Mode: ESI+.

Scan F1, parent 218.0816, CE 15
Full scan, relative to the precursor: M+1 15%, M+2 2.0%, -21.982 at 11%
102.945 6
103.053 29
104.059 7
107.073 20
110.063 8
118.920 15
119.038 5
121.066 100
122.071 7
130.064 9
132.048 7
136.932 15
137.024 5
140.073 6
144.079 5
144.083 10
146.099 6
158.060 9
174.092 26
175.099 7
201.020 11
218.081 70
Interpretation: Ion formula probably C12H12NO3+. Much of the strong signal is not assigned to this ion. Eluted at 1.3 min.

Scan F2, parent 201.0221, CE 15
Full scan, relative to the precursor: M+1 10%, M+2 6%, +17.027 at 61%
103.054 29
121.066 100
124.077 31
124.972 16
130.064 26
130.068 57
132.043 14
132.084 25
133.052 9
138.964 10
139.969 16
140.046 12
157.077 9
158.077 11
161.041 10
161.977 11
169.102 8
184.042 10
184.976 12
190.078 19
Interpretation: Losses from the precursor: SO3 to 121.066. Fragments with one fitting formula: 121.066 C8H9O+, 103.054 C8H7+. Formula: undetermined. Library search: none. Eluted at 1.3 min.

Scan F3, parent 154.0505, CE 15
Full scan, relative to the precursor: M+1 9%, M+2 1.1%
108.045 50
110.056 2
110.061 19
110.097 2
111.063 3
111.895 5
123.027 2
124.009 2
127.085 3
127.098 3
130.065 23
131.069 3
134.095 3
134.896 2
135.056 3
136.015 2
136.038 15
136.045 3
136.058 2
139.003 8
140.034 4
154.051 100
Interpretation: Ion C7H8NO3+, likely [M+H]+ of C7H7NO3; structure open. Eluted at 1.5 min.
Annotated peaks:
108.045 = C6H6NO+ (loss of CH2O2)
110.061 = C6H8NO+ (loss of CO2)
136.038 = C7H6NO2+ (loss of H2O)
140.034 = C6H6NO3+ (loss of CH2)
154.051 = precursor

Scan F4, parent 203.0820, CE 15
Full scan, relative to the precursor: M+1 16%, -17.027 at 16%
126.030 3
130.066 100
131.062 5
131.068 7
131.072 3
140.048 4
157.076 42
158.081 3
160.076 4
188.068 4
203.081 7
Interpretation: Ion C11H11N2O2+, likely [M+H]+ of C11H10N2O2; structure open. This scan alone may not settle the call. Eluted at 1.5 min.
Annotated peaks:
130.066 = C9H8N+ (loss of C2H3NO2)
157.076 = C10H9N2+ (loss of CH2O2)
203.081 = precursor

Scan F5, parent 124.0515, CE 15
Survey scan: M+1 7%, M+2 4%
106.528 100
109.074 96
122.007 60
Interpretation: Ion formula probably C5H6N3O+. May be an in-source fragment. Much of the strong signal is not assigned to this ion. Eluted at 1.6 min.

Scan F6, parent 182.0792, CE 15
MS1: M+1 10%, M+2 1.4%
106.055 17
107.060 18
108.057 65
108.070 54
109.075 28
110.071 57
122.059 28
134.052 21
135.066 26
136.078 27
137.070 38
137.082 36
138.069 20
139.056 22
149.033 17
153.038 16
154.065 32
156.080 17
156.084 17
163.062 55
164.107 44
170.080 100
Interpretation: Ion formula probably C7H13NNaO3+. The call may need more than this one scan. Eluted at 1.7 min.

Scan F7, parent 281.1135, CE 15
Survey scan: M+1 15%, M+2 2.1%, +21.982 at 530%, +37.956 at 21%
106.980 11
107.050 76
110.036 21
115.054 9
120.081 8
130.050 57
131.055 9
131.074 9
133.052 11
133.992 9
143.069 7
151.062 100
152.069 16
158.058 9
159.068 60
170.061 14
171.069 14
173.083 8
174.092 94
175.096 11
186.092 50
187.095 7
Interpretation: Ion formula probably C13H17N2O5+. The call may need more than this one scan. Eluted at 1.7 min.
Annotated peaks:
107.050 = C7H7O+ (loss of C6H10N2O4)
115.054 = C9H7+ (loss of C4H10N2O5)
120.081 = C8H10N+ (loss of C5H7NO5)
130.050 = C5H8NO3+ (loss of C8H9NO2)
143.069 = C7H11O3+ (loss of C6H6N2O2)
151.062 = C5H11O5+ (loss of C8H6N2)
170.061 = C11H8NO+ (loss of C2H9NO4)
174.092 = C11H12NO+ (loss of C2H5NO4)
186.092 = C12H12NO+ (loss of CH5NO4)
Structure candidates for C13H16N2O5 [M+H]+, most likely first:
52% Asp-Phe, NC(CC(=O)O)C(=O)NC(Cc1ccccc1)C(=O)O
11% beta-aspartyl-phenylalanine, NC(CC(=O)NC(Cc1ccccc1)C(=O)O)C(=O)O
37% none of these

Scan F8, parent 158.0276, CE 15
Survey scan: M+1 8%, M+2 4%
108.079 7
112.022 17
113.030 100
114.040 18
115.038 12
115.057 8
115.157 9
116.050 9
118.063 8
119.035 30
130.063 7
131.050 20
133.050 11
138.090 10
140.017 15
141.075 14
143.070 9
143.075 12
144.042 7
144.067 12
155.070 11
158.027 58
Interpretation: Ion formula probably C6H8NO2S+. Eluted at 1.9 min.

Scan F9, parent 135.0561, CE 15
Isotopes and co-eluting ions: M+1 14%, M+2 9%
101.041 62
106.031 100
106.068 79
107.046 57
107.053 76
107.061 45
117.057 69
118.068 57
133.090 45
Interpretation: Ion formula probably C7H7N2O+. This scan alone may not settle the call. Much of the strong signal is not assigned to this ion. Eluted at 2.0 min.

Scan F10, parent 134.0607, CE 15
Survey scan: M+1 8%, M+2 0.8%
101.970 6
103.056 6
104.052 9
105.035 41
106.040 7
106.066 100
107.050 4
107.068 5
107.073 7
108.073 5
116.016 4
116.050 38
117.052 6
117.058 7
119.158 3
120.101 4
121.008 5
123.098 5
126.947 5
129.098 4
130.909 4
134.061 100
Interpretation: Ion C8H8NO+, likely [M+H]+ of C8H7NO; structure open. This scan alone may not settle the call. Eluted at 2.2 min.
Annotated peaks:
105.035 = C7H5O+ (loss of CH3N)
106.066 = C7H8N+ (loss of CO)
107.050 = C7H7O+ (loss of HCN)
116.050 = C8H6N+ (loss of H2O)
134.061 = precursor
Structure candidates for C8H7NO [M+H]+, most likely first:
18% 2-Oxindole, O=C1Cc2ccccc2N1
4% 5-hydroxyindole, Oc1ccc2[nH]ccc2c1
3% 2H-1,2-benzoxazine, C1=Cc2ccccc2ON1
3% 4-Hydroxyindole, Oc1cccc2[nH]ccc12
72% none of these

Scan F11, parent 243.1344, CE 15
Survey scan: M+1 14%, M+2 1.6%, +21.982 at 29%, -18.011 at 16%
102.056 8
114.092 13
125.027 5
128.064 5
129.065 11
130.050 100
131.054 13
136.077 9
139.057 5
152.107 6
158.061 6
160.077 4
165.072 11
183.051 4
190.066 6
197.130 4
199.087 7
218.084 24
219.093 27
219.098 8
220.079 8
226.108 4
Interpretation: Ion formula probably C11H19N2O4+. Class: Carboxylic acids and derivatives. Eluted at 2.2 min.
Annotated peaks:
102.056 = C4H8NO2+ (loss of C7H11NO2)
114.092 = C6H12NO+ (loss of C5H7NO3)
129.065 = C5H9N2O2+ (loss of C6H10O2)
130.050 = C5H8NO3+ (loss of C6H11NO)
136.077 = C8H10NO+ (loss of C3H9NO3)
152.107 = C9H14NO+ (loss of C2H5NO3)
158.061 = C10H8NO+ (loss of CH11NO3)
160.077 = C10H10NO+ (loss of CH9NO3)
226.108 = C11H16NO4+ (loss of NH3)

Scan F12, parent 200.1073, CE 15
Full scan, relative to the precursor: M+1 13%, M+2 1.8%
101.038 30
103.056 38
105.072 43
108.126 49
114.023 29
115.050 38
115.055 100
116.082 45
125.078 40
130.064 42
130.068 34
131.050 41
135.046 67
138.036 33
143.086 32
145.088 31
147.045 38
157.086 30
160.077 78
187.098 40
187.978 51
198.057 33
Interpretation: Ion formula probably C13H14NO+. Much of the strong signal is not assigned to this ion. Eluted at 2.4 min.

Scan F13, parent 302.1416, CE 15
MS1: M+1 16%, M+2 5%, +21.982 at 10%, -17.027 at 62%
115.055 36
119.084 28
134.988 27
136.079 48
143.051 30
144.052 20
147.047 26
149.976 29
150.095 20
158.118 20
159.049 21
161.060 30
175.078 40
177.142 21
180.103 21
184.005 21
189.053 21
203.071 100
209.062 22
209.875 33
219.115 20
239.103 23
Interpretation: Fragments with one fitting formula: 115.055 C9H7+. Formula: undetermined. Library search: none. Eluted at 3.0 min.

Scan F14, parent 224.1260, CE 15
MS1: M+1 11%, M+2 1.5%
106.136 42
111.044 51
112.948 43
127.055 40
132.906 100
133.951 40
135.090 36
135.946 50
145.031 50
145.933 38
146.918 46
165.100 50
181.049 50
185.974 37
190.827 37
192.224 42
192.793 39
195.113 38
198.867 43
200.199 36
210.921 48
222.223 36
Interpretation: Formula: undetermined. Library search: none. Eluted at 3.0 min.

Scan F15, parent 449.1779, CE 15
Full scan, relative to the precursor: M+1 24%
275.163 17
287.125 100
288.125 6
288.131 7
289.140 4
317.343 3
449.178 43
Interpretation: Ion formula probably C21H30NaO9+. Eluted at 3.2 min.
Annotated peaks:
287.125 = C15H20NaO4+ (loss of C6H10O5)
449.178 = precursor

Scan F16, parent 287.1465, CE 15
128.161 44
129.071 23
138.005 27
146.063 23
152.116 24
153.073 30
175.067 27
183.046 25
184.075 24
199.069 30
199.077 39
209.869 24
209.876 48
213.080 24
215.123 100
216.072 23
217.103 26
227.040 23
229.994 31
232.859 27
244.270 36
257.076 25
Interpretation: Fragments with one fitting formula: 129.071 C10H9+. Formula: undetermined. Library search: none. The spectrum may be mixed. Eluted at 3.3 min.

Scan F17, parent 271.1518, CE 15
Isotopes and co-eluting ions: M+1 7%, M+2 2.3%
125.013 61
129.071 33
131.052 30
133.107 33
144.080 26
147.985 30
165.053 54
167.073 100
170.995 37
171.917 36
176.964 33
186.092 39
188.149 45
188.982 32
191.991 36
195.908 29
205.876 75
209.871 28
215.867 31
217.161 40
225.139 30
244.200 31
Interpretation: Fragments with one fitting formula: 129.071 C10H9+. Formula: undetermined. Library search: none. Eluted at 3.6 min.

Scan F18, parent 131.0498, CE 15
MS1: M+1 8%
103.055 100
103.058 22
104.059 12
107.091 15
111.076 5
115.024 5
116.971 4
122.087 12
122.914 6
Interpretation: Composition C9H7O+; not identified further. This scan alone may not settle the call. Eluted at 3.7 min.
Annotated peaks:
103.055 = C8H7+ (loss of CO)
Structure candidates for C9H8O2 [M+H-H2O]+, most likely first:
18% Cinnamic acid, O=C(O)C=Cc1ccccc1
82% none of these

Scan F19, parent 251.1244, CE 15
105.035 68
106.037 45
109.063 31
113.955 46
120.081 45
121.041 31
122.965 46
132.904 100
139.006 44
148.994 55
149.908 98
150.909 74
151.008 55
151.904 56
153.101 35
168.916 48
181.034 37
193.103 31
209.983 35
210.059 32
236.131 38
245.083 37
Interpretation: Formula: undetermined. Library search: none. The spectrum may be mixed. Eluted at 3.9 min.

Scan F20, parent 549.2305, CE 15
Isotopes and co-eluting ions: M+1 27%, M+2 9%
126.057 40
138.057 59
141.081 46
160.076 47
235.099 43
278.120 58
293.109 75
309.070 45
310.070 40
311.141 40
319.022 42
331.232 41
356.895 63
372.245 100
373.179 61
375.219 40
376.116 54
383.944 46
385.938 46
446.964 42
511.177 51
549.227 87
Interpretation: Ion formula probably C26H38NaO11+. This scan alone may not settle the call. Much of the strong signal is not assigned to this ion. Eluted at 3.9 min.

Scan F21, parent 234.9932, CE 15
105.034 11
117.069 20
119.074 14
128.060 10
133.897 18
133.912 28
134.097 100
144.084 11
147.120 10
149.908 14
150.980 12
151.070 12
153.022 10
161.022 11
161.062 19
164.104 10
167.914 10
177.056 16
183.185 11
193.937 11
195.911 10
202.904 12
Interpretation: Formula: undetermined. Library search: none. The spectrum may be mixed. Eluted at 4.0 min.

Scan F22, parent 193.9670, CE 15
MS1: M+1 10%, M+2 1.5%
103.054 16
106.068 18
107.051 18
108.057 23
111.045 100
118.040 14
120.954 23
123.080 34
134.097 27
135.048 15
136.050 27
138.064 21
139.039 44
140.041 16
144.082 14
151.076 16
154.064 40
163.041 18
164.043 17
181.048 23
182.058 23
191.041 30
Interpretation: Formula: undetermined. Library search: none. Eluted at 4.0 min.

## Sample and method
Mass spectrometer: Waters SYNAPT G2-S
